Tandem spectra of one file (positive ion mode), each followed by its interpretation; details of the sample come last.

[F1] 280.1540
280.154 999 precursor
88.076 325 C4H10NO+
193.086 103 C11H13O3+ (C4H9NO lost)
211.097 103 C11H15O4+ (C4H7N lost)
82.945 93
165.091 52 C10H13O2+
151.076 32 C9H11O2+
195.101 28 C11H15O3+ (C4H7NO lost)
113.145 25
81.043 21
68.060 21
What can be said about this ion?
Best ion formula, uncertain: C15H22NO4+. Confidence 0.89. tR 2.9 min.

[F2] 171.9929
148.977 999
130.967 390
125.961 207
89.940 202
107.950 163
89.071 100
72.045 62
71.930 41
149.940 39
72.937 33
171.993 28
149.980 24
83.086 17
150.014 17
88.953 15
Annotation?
Reads as inorganic or metal-containing ion. Confidence 0.80. tR 2.9 min.

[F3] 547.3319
89.060 999 C4H9O2+ (*CCOCCO)
133.086 507 C6H13O3+ (*CCOCCOCCO)
87.044 156 C4H7O2+
177.112 72 C8H17O4+ (*CCOCCOCCOCCO)
231.088 44
261.814 43
265.256 40
227.103 37
What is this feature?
Likely dodecaethylene glycol, OCCOCCOCCOCCOCCOCCOCCOCCOCCOCCOCCOCCO (C24H50O13, [M+H]+). Confidence 0.84. tR 3.0 min.
Ranked candidates for C24H50O13 [M+H]+: dodecaethylene glycol, OCCOCCOCCOCCOCCOCCOCCOCCOCCOCCOCCOCCO (0.84) | something else (0.16)

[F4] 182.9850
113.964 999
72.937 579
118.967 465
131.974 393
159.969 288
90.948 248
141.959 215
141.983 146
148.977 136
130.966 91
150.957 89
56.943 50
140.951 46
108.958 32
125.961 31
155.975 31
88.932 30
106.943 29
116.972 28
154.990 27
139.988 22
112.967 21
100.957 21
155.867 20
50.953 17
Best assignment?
Reads as inorganic or metal-containing ion. Confidence 0.80. tR 3.0 min.

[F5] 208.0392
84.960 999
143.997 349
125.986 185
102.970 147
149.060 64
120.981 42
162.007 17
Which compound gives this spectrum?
Reads as calcium adduct ion (CaC7H10N3O2+). Confidence 0.80. tR 3.0 min.

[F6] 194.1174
194.118 999 precursor
135.044 591 C8H7O2+ (C3H9N lost)
58.066 193 C3H8N+
71.952 110
111.968 63
112.978 49
130.988 42
107.049 28 C7H7O+ (C4H9NO lost)
129.979 27
148.977 24
136.048 13
153.028 11
112.967 9
171.038 8
130.967 8
59.074 7
130.978 7
141.970 6
70.958 6
Annotation?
Likely formula C11H16NO2 ([M]+, ion C11H16NO2+). Confidence 0.81. tR 3.1 min.
Ranked candidates for C11H16NO2 [M]+: (4-carboxyphenyl)methyl-trimethylazanium, C[N+](C)(C)Cc1ccc(C(=O)O)cc1 (0.48) | (3-carboxyphenyl)methyl-trimethylazanium, C[N+](C)(C)Cc1cccc(C(=O)O)c1 (0.03) | something else (0.49)

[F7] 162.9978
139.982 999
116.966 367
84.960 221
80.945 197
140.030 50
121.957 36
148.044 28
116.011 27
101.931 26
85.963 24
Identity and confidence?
Reads as inorganic or metal-containing ion. Confidence 0.80. tR 3.1 min.

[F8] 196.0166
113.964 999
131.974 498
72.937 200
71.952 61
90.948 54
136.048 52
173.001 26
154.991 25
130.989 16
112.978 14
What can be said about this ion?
Reads as inorganic or metal-containing ion. Confidence 0.80. tR 3.2 min.

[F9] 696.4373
89.060 999 C4H9O2+ (*CCOCCO)
133.086 448 C6H13O3+ (*CCOCCOCCO)
87.044 152 C4H7O2+
177.112 126 C8H17O4+ (*CCOCCOCCOCCO)
131.070 21
175.096 20
117.091 18
73.065 16
107.070 15
211.059 13
364.019 13
134.089 12
322.310 12
240.056 12
122.893 12
278.254 12
70.099 10
76.042 10
What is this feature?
Likely HO-PEG15-OH, OCCOCCOCCOCCOCCOCCOCCOCCOCCOCCOCCOCCOCCOCCOCCO (C30H62O16, [M+NH4]+). Confidence 0.89. tR 3.2 min.
Ranked candidates for C30H62O16 [M+NH4]+: HO-PEG15-OH, OCCOCCOCCOCCOCCOCCOCCOCCOCCOCCOCCOCCOCCOCCOCCO (0.89) | something else (0.11)

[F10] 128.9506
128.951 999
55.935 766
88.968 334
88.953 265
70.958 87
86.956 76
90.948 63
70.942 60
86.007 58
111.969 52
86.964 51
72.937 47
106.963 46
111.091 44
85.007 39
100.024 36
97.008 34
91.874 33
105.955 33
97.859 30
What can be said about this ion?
Reads as inorganic or metal-containing ion. Confidence 0.80. tR 3.2 min.

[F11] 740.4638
89.060 999 C4H9O2+ (*CCOCCO)
133.086 536 C6H13O3+ (*CCOCCOCCO)
87.044 177 C4H7O2+
177.112 127 C8H17O4+ (*CCOCCOCCOCCO)
131.071 54 C6H11O3+
561.234 35
205.056 34
73.065 28
63.024 26
64.070 26
64.978 25
51.917 21
What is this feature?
Likely HO-PEG16-OH, OCCOCCOCCOCCOCCOCCOCCOCCOCCOCCOCCOCCOCCOCCOCCOCCO (C32H66O17, [M+NH4]+). Confidence 0.71. tR 3.2 min.
Ranked candidates for C32H66O17 [M+NH4]+: HO-PEG16-OH, OCCOCCOCCOCCOCCOCCOCCOCCOCCOCCOCCOCCOCCOCCOCCOCCO (0.71) | something else (0.29)

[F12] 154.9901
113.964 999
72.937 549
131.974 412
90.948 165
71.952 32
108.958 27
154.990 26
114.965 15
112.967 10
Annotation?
Reads as inorganic or metal-containing ion. Confidence 0.80. tR 3.2 min.

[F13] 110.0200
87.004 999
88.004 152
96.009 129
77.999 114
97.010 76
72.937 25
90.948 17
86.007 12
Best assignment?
Reads as magnesium adduct ion (MgC2H4N3O+). This scan alone may not settle the call. Confidence 0.90. tR 3.3 min.

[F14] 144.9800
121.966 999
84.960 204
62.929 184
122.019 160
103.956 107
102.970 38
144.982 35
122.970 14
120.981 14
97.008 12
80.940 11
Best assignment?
Reads as inorganic or metal-containing ion. Confidence 0.80. tR 3.3 min.

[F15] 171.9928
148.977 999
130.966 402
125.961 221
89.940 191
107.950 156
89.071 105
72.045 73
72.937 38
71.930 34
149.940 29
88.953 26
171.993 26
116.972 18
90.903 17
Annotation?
Reads as inorganic or metal-containing ion. Confidence 0.80. tR 3.5 min.

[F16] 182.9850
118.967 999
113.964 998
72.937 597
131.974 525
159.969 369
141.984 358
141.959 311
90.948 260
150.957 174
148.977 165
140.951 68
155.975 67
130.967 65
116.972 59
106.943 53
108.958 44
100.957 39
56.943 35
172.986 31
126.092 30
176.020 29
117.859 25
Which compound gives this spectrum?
Reads as inorganic or metal-containing ion. Confidence 0.80. tR 3.5 min.

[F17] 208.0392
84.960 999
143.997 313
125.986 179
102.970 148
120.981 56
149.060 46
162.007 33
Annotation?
Reads as calcium adduct ion (CaC7H10N3O2+). Confidence 0.80. tR 3.5 min.

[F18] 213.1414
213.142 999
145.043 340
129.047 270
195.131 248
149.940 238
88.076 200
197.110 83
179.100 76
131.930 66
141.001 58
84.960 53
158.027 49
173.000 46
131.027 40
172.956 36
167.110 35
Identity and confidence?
Mass differences fit H2O to 195.131. tR 3.5 min.

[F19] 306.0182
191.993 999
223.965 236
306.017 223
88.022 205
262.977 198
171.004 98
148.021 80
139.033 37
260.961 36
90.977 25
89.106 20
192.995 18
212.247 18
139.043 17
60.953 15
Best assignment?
Candidate ion formulas, none certain: C12H8N3O5S+ 0.38. tR 3.6 min.

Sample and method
Mass spectrometer: Q Exactive
Sample metadata: run type: blank
Data set: ONR Primary - Rat - fecal
